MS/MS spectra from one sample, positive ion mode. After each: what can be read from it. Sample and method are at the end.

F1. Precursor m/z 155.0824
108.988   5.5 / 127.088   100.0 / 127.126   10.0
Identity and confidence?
Best ion formula, uncertain: C7H11N2O2+. Eluted at 26 s.

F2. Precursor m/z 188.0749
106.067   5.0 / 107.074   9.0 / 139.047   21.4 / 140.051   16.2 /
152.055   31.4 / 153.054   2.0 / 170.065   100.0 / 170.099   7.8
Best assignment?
Best ion formula, uncertain: C8H14NO2S+. The call may need more than this one scan. Eluted at 71 s.

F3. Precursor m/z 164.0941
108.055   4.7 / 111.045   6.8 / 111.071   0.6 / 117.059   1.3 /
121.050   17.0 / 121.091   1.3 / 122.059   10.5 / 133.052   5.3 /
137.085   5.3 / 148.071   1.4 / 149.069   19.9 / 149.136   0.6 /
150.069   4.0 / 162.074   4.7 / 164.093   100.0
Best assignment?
[M+H]+ of C7H9N5; best candidate, uncertain: 6-dimethylaminopurine, CN(C)c1ncnc2nc[nH]c12. Likely class: Imidazopyrimidines. A better scan would help confirm this. Eluted at 31 s.
Peaks:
- 108.055 C5H6N3+ loss of C2H4N2
- 121.050 C5H5N4+ loss of C2H5N
- 122.059 C5H6N4+•
- 149.069 C6H7N5+•
- 164.093 precursor
Ranked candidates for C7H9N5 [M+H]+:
- 6-dimethylaminopurine, CN(C)c1ncnc2nc[nH]c12, p=60%
- other, p=40%

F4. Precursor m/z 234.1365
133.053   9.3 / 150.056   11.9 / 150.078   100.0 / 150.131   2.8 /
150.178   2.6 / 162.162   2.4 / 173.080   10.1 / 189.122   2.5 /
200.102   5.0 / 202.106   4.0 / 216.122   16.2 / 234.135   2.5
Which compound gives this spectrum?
Best ion formula, uncertain: C11H16N5O+. The call may need more than this one scan. Eluted at 88 s.
Peaks:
- 150.078 C8H10N2O+•
- 234.135 precursor
Ranked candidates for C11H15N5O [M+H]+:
- 2-methyl-4-[(9-methylpurin-6-yl)amino]but-2-en-1-ol, CC(=CCNc1ncnc2c1ncn2C)CO, p=23%
- 2-methyl-4-[(7-methylpurin-6-yl)amino]but-2-en-1-ol, CC(=CCNc1ncnc2ncn(C)c12)CO, p=3%
- CC(=CCNc1ncn(C)c2ncnc1-2)CO (in silico), p=3%
- other, p=71%

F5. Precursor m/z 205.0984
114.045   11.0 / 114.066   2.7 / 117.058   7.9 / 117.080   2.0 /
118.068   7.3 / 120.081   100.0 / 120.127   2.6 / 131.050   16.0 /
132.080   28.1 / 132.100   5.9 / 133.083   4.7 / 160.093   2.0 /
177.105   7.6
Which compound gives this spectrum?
Ion C11H13N2O2+, likely [M+H]+ of C11H12N2O2; structure open. A better scan would help confirm this. Eluted at 89 s.
Peaks:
- 114.045 C9H6+•
- 120.081 C8H10N+ loss of C3H3NO2
- 132.080 C9H10N+ loss of C2H3NO2
Ranked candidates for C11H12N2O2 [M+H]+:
- O=C1CNC(=O)C(Cc2ccccc2)N1, p=38%
- 5-benzyl-1,3-diazinane-4,6-dione, O=C1NCNC(=O)C1Cc1ccccc1, p=3%
- other, p=59%

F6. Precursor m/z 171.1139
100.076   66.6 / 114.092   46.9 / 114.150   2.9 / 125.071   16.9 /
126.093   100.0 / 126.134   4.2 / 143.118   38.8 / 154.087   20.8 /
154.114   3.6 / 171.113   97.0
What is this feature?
Ion C8H15N2O2+, likely [M+H]+ of C8H14N2O2; structure open. Eluted at 73 s.
Peaks:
- 100.076 C5H10NO+ loss of C3H5NO
- 114.092 C6H12NO+ loss of C2H3NO
- 125.071 C6H9N2O+ loss of C2H6O
- 143.118 C7H15N2O+ loss of CO
- 154.087 C8H12NO2+ loss of NH3
- 171.113 precursor
Ranked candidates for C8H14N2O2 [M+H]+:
- 3-morpholin-4-ylpyrrolidin-2-one, O=C1NCCC1N1CCOCC1, p=47%
- 2-methyl-5-propan-2-yl-2,5-dihydropyrazine-3,6-diol, CC1N=C(O)C(C(C)C)N=C1O, p=10%
- 1,5-diazecane-2,6-dione, O=C1CCCCNC(=O)CCN1, p=7%
- other, p=36%

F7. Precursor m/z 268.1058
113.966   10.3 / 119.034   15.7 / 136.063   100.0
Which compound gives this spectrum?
Ion C10H14N5O4+, likely [M+H]+ of C10H13N5O4; structure open. Eluted at 23 s.
Ranked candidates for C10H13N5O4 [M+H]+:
- Adenosine, Nc1ncnc2c1ncn2C1OC(CO)C(O)C1O, p=32%
- other, p=68%

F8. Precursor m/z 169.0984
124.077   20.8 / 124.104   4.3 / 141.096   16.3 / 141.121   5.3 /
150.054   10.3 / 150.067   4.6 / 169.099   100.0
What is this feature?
Losses from the precursor: CH3NO to 124.077. Fragments with one fitting formula: 124.077 C7H10NO+. Eluted at 35 s.

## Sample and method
Organism: Salinispora oceanensis
Instrument: 6520 Quadrupole Time-of-Flight LC/MS
Study design: Twenty-one Salinispora strains were grown in A1 medium in triplicate and extracted with ethyl acetate after 7 and 12 days of culture. The study profiles chemical diversity (chemotyping) across species and strains, with medium blanks as controls.
This injection: time: day 7; strain: CNY_673; extract: ethyl acetate; setting: isolation site: Madeira Islands; medium: A1 medium
Data set: Salinispora chemotyping project
